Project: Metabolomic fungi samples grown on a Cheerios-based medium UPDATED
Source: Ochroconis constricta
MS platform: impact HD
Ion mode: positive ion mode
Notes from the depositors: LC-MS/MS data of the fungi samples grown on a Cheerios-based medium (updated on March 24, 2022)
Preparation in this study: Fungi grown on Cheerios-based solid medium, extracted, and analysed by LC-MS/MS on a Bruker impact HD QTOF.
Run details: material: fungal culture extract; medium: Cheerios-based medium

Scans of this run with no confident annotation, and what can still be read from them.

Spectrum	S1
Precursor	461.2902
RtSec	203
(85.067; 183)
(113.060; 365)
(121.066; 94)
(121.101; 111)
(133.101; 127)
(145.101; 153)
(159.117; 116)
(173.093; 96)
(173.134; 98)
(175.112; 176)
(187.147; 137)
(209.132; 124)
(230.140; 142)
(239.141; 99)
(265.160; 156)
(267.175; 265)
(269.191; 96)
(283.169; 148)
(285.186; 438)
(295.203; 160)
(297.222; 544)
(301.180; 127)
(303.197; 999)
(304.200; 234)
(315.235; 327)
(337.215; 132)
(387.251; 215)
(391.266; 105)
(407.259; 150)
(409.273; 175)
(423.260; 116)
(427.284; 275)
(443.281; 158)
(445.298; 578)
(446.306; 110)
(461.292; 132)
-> Best ion formula, uncertain: C27H41O6+.

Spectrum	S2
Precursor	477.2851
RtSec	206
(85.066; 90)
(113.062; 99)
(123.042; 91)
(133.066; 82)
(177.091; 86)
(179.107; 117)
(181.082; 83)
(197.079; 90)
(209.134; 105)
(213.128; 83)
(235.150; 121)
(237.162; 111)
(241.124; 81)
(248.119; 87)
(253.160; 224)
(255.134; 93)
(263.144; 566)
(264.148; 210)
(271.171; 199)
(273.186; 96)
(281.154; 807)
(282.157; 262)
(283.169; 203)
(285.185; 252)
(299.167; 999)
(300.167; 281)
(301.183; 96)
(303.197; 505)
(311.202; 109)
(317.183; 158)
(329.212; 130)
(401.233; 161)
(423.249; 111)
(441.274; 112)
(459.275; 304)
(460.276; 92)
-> The ion is C27H41O7+. A better scan would help confirm this.

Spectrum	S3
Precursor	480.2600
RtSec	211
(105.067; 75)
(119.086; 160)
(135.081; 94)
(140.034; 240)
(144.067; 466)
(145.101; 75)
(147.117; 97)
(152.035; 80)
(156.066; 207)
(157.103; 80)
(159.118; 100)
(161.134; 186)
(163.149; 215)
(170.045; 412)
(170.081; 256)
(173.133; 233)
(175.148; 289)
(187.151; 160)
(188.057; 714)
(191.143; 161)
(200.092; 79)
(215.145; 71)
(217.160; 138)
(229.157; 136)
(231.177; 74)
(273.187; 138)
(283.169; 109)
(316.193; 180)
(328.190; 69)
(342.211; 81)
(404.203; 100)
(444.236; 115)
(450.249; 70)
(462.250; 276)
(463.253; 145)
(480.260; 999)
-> Best ion formula, uncertain: C25H38NO8+.
Annotated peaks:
- 119.086 C9H11+
- 135.081 C9H11O+
- 140.034 C6H6NO3+
- 144.067 C6H10NO3+
- 145.101 C11H13+
- 147.117 C11H15+
- 152.035 C7H6NO3+
- 156.066 C7H10NO3+
- 157.103 C12H13+
- 159.118 C12H15+
- 161.134 C12H17+
- 163.149 C12H19+
- 170.045 C7H8NO4+
- 173.133 C13H17+
- 175.148 C13H19+
- 188.057 C7H10NO5+
- 200.092 C9H14NO4+
- 215.145 C15H19O+
- 217.160 C15H21O+
- 231.177 C16H23O+
- 273.187 C18H25O2+
- 316.193 C19H26NO3+ (loss of C6H12O5)
- 462.250 C25H36NO7+ (loss of H2O)
- 480.260 C25H38NO8+ precursor

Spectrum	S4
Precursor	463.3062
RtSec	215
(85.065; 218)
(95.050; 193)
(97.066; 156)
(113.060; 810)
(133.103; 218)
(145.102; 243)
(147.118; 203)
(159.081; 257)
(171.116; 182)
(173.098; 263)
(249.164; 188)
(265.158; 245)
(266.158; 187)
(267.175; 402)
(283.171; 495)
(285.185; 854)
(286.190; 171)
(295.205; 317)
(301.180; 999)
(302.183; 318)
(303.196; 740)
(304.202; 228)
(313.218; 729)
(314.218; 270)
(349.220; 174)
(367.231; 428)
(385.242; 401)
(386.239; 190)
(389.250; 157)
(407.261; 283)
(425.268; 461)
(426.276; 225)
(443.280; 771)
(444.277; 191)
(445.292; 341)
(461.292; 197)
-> Best ion formula, uncertain: C27H43O6+.

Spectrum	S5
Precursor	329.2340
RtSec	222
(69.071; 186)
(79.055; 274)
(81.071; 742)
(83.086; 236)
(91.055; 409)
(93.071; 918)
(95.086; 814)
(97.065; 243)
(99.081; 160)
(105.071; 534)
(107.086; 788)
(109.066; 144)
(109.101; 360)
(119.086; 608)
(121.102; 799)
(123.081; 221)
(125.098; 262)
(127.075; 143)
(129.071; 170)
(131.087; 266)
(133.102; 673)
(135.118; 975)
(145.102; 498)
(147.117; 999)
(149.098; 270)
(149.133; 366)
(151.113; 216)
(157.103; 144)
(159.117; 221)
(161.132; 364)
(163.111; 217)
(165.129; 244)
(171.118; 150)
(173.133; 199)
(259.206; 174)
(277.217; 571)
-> Likely formula C18H32O5 ([M+H]+, ion C18H33O5+).
Annotated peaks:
- 79.055 C6H7+
- 81.071 C6H9+
- 83.086 C6H11+
- 91.055 C7H7+
- 93.071 C7H9+
- 95.086 C7H11+
- 97.065 C6H9O+
- 99.081 C6H11O+
- 105.071 C8H9+
- 107.086 C8H11+
- 109.066 C7H9O+
- 109.101 C8H13+
- 119.086 C9H11+
- 121.102 C9H13+
- 123.081 C8H11O+
- 127.075 C7H11O2+
- 129.071 C10H9+
- 131.087 C10H11+ (loss of C8H22O5)
- 133.102 C10H13+ (loss of C8H20O5)
- 135.118 C10H15+ (loss of C8H18O5)
- 145.102 C11H13+ (loss of C7H20O5)
- 149.098 C10H13O+ (loss of C8H20O4)
- 149.133 C11H17+ (loss of C7H16O5)
- 151.113 C10H15O+ (loss of C8H18O4)
- 157.103 C12H13+ (loss of C6H20O5)
- 159.117 C12H15+ (loss of C6H18O5)
- 161.132 C12H17+ (loss of C6H16O5)
- 165.129 C11H17O+ (loss of C7H16O4)
- 171.118 C13H15+ (loss of C5H18O5)
- 173.133 C13H17+ (loss of C5H16O5)

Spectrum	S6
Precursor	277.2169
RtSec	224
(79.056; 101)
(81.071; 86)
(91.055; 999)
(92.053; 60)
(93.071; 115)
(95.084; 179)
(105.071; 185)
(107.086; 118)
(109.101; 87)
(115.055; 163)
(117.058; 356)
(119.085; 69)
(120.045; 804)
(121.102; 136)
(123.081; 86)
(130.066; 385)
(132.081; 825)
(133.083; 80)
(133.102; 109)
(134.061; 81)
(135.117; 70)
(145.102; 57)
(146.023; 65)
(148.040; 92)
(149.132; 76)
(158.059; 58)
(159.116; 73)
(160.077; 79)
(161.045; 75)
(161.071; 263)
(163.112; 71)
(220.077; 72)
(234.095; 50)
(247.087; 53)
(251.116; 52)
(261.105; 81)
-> Best ion formula, uncertain: C18H29O2+. Much of the strong signal is not assigned to this ion.

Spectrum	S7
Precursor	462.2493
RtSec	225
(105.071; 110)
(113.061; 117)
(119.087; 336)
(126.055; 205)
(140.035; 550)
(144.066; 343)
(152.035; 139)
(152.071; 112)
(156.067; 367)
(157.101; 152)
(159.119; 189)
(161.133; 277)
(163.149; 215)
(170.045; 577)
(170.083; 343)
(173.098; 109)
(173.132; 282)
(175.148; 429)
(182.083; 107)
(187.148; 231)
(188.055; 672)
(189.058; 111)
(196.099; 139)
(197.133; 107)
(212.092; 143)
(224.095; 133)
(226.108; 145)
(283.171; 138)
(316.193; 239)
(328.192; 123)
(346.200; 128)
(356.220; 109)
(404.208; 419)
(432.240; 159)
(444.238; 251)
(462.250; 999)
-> Mass differences fit CH2O to 432.240, C6H10O4 to 316.193. By mass alone: 170.083 C8H12NO3+, 163.149 C12H19+, 161.133 C12H17+, 156.067 C7H10NO3+, 140.035 C6H6NO3+, 119.087 C9H11+, 105.071 C8H9+. Formula: undetermined. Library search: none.

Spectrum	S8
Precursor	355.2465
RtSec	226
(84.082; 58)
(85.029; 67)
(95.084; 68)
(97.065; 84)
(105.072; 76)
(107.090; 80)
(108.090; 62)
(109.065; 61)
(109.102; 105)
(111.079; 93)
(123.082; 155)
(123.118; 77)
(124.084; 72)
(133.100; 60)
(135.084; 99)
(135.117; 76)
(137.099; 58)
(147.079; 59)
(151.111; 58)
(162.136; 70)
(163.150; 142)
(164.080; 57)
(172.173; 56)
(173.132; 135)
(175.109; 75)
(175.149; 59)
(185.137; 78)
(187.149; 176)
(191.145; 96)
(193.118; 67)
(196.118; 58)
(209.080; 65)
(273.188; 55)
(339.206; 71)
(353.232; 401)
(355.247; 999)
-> By mass alone: 163.150 C12H19+, 123.118 C9H15+, 123.082 C8H11O+, 109.102 C8H13+, 109.065 C7H9O+, 97.065 C6H9O+, 85.029 C4H5O2+, 84.082 C5H10N+. Formula: undetermined. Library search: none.

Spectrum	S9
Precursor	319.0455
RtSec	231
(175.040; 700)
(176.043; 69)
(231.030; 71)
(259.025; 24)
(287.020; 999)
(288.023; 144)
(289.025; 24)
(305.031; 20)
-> Tentatively Lateropyrone, COC(=O)c1oc(=O)c2c(O)c3c(=O)cc(C)oc3cc2c1O (C15H10O8, [M+H]+).
Possible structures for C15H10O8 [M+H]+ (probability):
- 0.61 Lateropyrone, COC(=O)c1oc(=O)c2c(O)c3c(=O)cc(C)oc3cc2c1O
- 0.25 COC(=O)c1c(C)c2c(=O)cc(O)c3c(O)oc(O)c(c1=O)c32
- 0.14 something else
Annotated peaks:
- 175.040 C10H7O3+ (loss of C5H4O5)
- 231.030 C12H7O5+ (loss of C3H4O3)

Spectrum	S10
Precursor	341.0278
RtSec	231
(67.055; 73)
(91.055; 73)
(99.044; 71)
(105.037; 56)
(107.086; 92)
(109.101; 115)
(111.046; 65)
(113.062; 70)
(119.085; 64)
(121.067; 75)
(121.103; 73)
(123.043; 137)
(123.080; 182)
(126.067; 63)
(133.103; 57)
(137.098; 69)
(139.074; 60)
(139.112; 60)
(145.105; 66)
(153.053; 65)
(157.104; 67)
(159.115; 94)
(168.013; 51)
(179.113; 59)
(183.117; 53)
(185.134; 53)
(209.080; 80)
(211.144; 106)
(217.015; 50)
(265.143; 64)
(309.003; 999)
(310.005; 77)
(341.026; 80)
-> Likely formula C15H10O8 ([M+Na]+, ion C15H10NaO8+).
Possible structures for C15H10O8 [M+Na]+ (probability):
- 0.41 Lateropyrone, COC(=O)c1oc(=O)c2c(O)c3c(=O)cc(C)oc3cc2c1O
- 0.03 4-O-Carbomethoxylamellicolic anhydride, COC(=O)c1c(O)c2c3c(c(O)cc(O)c3c1C)C(=O)OC2=O
- 0.56 something else
Annotated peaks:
- 91.055 C7H7+
- 341.026 C15H10NaO8+ precursor

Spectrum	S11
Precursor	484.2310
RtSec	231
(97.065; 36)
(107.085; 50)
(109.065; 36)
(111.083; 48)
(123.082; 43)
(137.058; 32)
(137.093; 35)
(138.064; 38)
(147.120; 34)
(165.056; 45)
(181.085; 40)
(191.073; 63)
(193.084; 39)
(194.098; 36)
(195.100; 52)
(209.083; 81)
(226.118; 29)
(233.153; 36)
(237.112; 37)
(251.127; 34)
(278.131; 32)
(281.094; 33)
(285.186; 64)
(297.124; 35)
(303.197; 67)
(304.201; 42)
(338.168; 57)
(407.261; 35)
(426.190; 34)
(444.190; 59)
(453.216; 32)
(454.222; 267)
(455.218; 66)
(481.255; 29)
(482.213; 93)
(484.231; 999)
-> Mass differences fit CH2O to 454.222. By mass alone: 109.065 C7H9O+, 97.065 C6H9O+. Formula: undetermined. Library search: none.

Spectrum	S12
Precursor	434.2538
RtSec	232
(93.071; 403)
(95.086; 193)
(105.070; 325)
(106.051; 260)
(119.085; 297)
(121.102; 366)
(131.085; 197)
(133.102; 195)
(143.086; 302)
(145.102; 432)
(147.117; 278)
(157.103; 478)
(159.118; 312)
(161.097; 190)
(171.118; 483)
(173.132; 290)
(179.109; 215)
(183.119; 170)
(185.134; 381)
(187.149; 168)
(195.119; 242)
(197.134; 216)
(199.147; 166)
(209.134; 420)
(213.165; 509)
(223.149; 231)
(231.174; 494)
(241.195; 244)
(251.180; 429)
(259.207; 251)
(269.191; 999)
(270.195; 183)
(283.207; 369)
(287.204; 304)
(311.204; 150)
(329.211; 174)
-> Mass differences fit C8H13NO5 to 231.174. By mass alone: 171.118 C13H15+, 159.118 C12H15+, 147.117 C11H15+, 145.102 C11H13+, 143.086 C11H11+, 133.102 C10H13+, 121.102 C9H13+, 106.051 C3H8NO3+, 105.070 C8H9+, 95.086 C7H11+, 93.071 C7H9+. Formula: undetermined. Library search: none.

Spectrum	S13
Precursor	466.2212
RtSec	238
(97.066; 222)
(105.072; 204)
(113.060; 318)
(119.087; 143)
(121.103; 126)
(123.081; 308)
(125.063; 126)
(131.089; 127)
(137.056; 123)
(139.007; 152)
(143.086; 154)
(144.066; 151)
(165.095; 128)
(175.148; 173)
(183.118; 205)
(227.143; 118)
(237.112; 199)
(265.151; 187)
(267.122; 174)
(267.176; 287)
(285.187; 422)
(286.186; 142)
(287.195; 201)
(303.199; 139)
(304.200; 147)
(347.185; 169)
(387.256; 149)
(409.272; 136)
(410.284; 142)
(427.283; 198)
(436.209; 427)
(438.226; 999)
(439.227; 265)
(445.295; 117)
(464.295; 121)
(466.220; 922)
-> Best ion formula, uncertain: C25H33NNaO6+. Another ion of the same compound would help confirm this.

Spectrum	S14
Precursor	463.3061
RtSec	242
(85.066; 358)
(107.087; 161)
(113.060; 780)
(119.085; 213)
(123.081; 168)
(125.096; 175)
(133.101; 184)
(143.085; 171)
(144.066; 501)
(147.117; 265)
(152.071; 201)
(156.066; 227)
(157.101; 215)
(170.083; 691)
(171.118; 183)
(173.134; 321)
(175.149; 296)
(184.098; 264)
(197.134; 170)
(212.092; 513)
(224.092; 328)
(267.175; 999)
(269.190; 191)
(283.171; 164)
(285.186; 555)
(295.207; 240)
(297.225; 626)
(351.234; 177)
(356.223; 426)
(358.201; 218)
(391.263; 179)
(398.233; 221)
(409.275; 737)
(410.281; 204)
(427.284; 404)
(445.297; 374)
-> Best ion formula, uncertain: C27H43O6+.

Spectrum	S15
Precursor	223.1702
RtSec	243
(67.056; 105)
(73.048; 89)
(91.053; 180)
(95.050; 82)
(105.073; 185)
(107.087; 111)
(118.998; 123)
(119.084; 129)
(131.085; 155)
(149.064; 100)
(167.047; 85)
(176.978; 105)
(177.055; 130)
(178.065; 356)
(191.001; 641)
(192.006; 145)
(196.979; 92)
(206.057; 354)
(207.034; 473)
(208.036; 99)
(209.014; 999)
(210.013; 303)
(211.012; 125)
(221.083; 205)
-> The ion is C14H23O2+. A better scan would help confirm this. Much of the strong signal is not assigned to this ion.

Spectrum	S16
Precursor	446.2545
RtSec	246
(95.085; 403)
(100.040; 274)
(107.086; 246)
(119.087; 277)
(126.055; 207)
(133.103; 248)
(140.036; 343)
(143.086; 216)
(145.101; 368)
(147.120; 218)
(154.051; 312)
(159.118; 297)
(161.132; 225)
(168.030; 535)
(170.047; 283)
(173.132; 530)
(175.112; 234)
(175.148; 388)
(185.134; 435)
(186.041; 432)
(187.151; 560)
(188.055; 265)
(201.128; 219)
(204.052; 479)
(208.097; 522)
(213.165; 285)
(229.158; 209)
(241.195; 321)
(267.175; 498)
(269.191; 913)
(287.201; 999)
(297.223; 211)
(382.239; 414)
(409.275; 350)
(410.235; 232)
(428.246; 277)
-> Best ion formula, uncertain: C25H36NO6+.
Annotated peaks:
- 95.085 C7H11+
- 107.086 C8H11+
- 119.087 C9H11+
- 143.086 C11H11+
- 145.101 C11H13+
- 154.051 C7H8NO3+
- 159.118 C12H15+
- 168.030 C7H6NO4+
- 175.112 C12H15O+
- 185.134 C14H17+
- 186.041 C7H8NO5+
- 188.055 C7H10NO5+
- 201.128 C14H17O+
- 204.052 C7H10NO6+
- 208.097 C11H14NO3+
- 213.165 C16H21+
- 267.175 C19H23O+ (loss of C6H13NO5)
- 269.191 C19H25O+ (loss of C6H11NO5)
- 287.201 C19H27O2+ (loss of C6H9NO4)
- 297.223 C21H29O+ (loss of C4H7NO5)
- 382.239 C24H32NO3+ (loss of CH2O2 + H2O)
- 410.235 C25H32NO4+ (loss of 2 H2O)
- 428.246 C25H34NO5+ (loss of H2O)
